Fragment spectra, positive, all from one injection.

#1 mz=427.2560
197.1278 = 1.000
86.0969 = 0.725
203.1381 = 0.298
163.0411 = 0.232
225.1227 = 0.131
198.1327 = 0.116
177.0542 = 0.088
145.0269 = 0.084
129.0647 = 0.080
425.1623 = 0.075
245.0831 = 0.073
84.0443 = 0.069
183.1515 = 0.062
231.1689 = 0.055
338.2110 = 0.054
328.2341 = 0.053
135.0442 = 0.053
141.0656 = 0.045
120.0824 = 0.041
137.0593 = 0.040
Ion C20H35N4O6+, likely [M+H]+ of C20H34N4O6; structure open. Retention time: 4.0 min.
Fragment ions: 225.1227 C11H17N2O3+ | 203.1381 C9H19N2O3+ | 197.1278 C10H17N2O2+ | 177.0542 C10H9O3+ | 141.0656 C6H9N2O2+ | 137.0593 C8H9O2+ | 135.0442 C8H7O2+ | 86.0969 C5H12N+ | 84.0443 C4H6NO+
Ranked candidates for C20H34N4O6 [M+H]+: CC(C)CC(NC(=O)C(CC(C)C)NC(=O)C1CCC(=O)N1)C(=O)NC(C)C(=O)O (in silico) 0.07 | CCC(C)C(NC(=O)C1CCC(=O)N1)C(=O)NC(C(=O)NC(C)C(=O)O)C(C)CC (in silico) 0.05 | CCC(C)C(NC(=O)C1CCC(=O)N1)C(=O)NC(CC(C)C)C(=O)NC(C)C(=O)O (in silico) 0.03 | not listed 0.85

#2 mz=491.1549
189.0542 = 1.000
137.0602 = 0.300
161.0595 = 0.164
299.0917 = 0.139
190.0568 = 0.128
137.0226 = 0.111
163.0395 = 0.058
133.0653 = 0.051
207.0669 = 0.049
Ion formula probably C24H27O11+. Retention time: 4.0 min.
Fragment ions: 299.0917 C17H15O5+ | 189.0542 C11H9O3+ | 161.0595 C10H9O2+ | 137.0602 C8H9O2+ | 137.0226 C7H5O3+ | 133.0653 C9H9O+

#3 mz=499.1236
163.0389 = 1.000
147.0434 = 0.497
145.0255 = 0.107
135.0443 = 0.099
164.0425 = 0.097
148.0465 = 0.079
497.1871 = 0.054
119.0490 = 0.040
Composition C25H23O11+; not identified further. A better scan would help confirm this. Retention time: 4.1 min.
Fragment ions: 147.0434 C9H7O2+ | 135.0443 C8H7O2+ | 119.0490 C8H7O+

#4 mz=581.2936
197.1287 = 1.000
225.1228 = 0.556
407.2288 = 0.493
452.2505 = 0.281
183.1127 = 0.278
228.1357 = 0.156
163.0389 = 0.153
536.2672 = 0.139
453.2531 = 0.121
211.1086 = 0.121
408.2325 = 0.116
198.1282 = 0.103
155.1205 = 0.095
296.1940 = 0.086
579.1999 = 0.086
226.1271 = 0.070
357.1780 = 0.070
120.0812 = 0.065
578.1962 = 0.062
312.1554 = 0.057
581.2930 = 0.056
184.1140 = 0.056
Ion formula probably C26H41N6O9+. Retention time: 4.1 min.
Fragment ions: 581.2930 C26H41N6O9+ (precursor) | 452.2505 C21H34N5O6+ | 312.1554 C14H22N3O5+ | 225.1228 C11H17N2O3+ | 198.1282 C14H16N+ | 197.1287 C10H17N2O2+ | 183.1127 C9H15N2O2+ | 120.0812 C8H10N+

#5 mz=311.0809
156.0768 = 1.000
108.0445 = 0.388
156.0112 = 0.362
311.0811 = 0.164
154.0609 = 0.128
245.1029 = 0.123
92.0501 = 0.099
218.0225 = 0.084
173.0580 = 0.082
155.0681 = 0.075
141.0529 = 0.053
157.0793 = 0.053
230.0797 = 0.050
Likely Sulfadimethoxine, COc1cc(NS(=O)(=O)c2ccc(N)cc2)nc(OC)n1 (C12H14N4O4S, [M+H]+). Retention time: 4.3 min.
Fragment ions: 311.0811 C12H15N4O4S+ (precursor) | 245.1029 C12H13N4O2+ (loss of H2O2S) | 218.0225 C6H8N3O4S+ from *S(=O)(=O)Nc1cc(OC)nc(OC)n1 | 156.0768 C6H10N3O2+ from *Nc1cc(OC)nc(OC)n1 | 156.0112 C6H6NO2S+ from *S(=O)(=O)c1ccc(N)cc1 | 154.0609 C6H8N3O2+ from *Nc1cc(OC)nc(OC)n1 | 108.0445 C6H6NO+ | 92.0501 C6H6N+ from *c1ccc(N)cc1
Ranked candidates for C12H14N4O4S [M+H]+: Sulfadimethoxine, COc1cc(NS(=O)(=O)c2ccc(N)cc2)nc(OC)n1 0.79 | sulphamoprine, COc1cc(OC)nc(NS(=O)(=O)c2ccc(N)cc2)n1 0.09 | Sulfadoxine, COc1ncnc(NS(=O)(=O)c2ccc(N)cc2)c1OC 0.05 | not listed 0.07

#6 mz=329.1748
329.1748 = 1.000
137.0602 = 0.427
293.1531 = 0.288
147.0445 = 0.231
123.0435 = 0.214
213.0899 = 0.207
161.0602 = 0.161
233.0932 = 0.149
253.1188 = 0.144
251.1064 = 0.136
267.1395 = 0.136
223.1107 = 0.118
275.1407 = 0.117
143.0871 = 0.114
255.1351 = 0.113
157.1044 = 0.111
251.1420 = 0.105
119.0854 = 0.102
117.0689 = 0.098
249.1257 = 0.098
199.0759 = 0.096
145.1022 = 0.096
Losses from the precursor: 2 H2O to 293.1531. Fragments with one fitting formula: 137.0602 C8H9O2+, 119.0854 C9H11+. Retention time: 4.4 min.

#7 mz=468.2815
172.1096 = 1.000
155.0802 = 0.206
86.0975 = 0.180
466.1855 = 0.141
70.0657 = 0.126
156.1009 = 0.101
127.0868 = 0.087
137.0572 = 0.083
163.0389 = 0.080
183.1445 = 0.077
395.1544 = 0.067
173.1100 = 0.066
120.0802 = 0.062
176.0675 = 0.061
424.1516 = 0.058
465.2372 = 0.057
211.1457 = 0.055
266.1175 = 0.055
Ion formula probably C22H38N5O6+. Retention time: 4.5 min.
Fragment ions: 156.1009 C8H14NO2+ | 155.0802 C5H9N5O+• | 127.0868 C6H11N2O+ | 120.0802 C8H10N+ | 70.0657 C4H8N+

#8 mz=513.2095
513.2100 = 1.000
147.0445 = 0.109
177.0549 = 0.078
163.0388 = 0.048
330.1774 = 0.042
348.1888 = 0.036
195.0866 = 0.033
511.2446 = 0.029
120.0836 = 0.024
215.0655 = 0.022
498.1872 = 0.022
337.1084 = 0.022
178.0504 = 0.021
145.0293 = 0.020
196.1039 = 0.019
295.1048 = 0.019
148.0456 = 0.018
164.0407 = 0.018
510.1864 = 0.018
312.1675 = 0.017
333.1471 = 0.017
Ion formula probably C26H34NaO9+. A better scan would help confirm this. Retention time: 4.5 min.

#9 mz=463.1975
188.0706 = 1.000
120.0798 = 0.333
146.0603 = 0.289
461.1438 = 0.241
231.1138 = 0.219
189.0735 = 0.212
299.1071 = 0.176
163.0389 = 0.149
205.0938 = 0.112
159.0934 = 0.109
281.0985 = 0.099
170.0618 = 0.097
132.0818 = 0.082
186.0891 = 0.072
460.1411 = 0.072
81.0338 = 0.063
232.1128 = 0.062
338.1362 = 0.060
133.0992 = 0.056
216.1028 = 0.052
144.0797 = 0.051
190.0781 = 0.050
Ion C25H27N4O5+, likely [M+H]+ of C25H26N4O5; structure open. Retention time: 4.5 min.
Fragment ions: 299.1071 C21H15O2+ | 232.1128 C17H14N+ | 205.0938 C6H13N4O4+ | 188.0706 C11H10NO2+ | 146.0603 C9H8NO+ | 144.0797 C10H10N+ | 120.0798 C8H10N+ | 81.0338 C5H5O+
Ranked candidates for C25H26N4O5 [M+H]+: O=C1CCC(C(=O)NC(Cc2ccccc2)C(=O)NC(Cc2c[nH]c3ccccc23)C(=O)O)N1 (in silico) 0.18 | O=C(CCC1NC(=O)C(Cc2ccccc2)NC1=O)NC(Cc1c[nH]c2ccccc12)C(=O)O 0.10 | not listed 0.72

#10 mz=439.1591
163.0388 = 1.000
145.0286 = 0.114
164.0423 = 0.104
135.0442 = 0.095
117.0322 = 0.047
Ion C21H27O10+, likely [M+H]+ of C21H26O10; structure open. Retention time: 4.6 min.
Fragment ions: 145.0286 C9H5O2+ | 135.0442 C8H7O2+

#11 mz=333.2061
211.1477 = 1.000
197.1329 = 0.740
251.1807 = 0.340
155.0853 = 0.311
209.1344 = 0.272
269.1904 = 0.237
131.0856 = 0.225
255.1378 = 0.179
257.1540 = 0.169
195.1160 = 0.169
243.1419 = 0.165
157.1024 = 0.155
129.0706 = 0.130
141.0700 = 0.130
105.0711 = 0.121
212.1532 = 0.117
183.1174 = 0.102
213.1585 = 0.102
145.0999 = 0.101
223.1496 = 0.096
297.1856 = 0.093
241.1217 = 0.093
Ion C20H29O4+, likely [M+H]+ of C20H28O4; structure open. Retention time: 4.6 min.
Fragment ions: 297.1856 C20H25O2+ (loss of 2 H2O) | 269.1904 C19H25O+ (loss of CH2O2 + H2O) | 257.1540 C17H21O2+ (loss of C3H8O2) | 255.1378 C17H19O2+ (loss of C3H10O2) | 211.1477 C16H19+ | 197.1329 C15H17+ | 183.1174 C14H15+ | 155.0853 C12H11+ | 141.0700 C11H9+ | 131.0856 C10H11+ | 129.0706 C10H9+
Ranked candidates for C20H28O4 [M+H]+: CC(C)(O)c1ccc2c(c1)C(O)CC1C(C)(C(=O)O)CCCC21C 0.15 | CC12CCC3C(C(C(=O)O)C=C4CC(O)CCC43C)C1CCC2=O 0.04 | not listed 0.81

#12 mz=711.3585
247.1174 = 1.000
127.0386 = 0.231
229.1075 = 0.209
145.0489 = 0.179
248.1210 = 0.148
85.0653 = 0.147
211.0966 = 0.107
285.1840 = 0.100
Ion formula probably C36H55O14+. Retention time: 4.6 min.
Fragment ions: 285.1840 C19H25O2+ | 247.1174 C11H19O6+ | 229.1075 C11H17O5+ | 211.0966 C11H15O4+ | 145.0489 C6H9O4+ | 127.0386 C6H7O3+ | 85.0653 C5H9O+

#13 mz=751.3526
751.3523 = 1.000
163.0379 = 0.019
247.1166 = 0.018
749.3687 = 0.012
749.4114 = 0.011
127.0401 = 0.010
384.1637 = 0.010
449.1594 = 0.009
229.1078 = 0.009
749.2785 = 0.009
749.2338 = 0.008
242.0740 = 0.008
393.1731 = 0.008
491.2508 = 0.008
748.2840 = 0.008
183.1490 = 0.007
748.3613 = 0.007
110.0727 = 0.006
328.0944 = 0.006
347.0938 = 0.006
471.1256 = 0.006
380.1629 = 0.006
Ion formula probably C36H56NaO15+. A better scan would help confirm this. Retention time: 4.6 min.

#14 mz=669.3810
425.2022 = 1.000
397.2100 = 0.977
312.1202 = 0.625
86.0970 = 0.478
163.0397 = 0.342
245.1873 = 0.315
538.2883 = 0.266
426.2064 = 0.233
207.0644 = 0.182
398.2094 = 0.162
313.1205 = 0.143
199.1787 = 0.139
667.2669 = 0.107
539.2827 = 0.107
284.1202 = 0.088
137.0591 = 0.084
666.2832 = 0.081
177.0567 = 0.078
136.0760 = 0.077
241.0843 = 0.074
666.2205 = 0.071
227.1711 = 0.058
Ion C31H53N6O10+, likely [M+H]+ of C31H52N6O10; structure open. Retention time: 4.6 min.
Fragment ions: 425.2022 C19H29N4O7+ | 398.2094 C24H30O5+• | 397.2100 C20H31NO7+• | 284.1202 C7H18N5O7+ | 207.0644 C11H11O4+ | 137.0591 C8H9O2+ | 136.0760 C8H10NO+ | 86.0970 C5H12N+

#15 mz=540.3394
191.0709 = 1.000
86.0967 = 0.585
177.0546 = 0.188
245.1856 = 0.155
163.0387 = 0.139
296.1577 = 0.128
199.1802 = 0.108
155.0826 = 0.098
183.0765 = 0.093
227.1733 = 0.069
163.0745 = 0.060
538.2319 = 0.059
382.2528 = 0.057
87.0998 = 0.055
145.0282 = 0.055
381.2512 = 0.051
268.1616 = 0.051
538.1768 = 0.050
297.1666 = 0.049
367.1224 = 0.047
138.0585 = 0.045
Ion C26H46N5O7+, likely [M+H]+ of C26H45N5O7; structure open. A better scan would help confirm this. Retention time: 4.7 min.
Fragment ions: 297.1666 C11H25N2O7+ | 268.1616 C8H22N5O5+ | 245.1856 C12H25N2O3+ | 199.1802 C11H23N2O+ | 191.0709 C11H11O3+ | 183.0765 C8H11N2O3+ | 177.0546 C10H9O3+ | 163.0745 C10H11O2+ | 145.0282 C9H5O2+ | 86.0967 C5H12N+

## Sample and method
Source given for the study: food metagenome
Instrument: maXis
Material: food and beverage
Extract: ethanol
Method: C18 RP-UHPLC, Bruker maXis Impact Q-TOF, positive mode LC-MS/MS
Data set: Global Foodomics dataset 3500
Tags: food
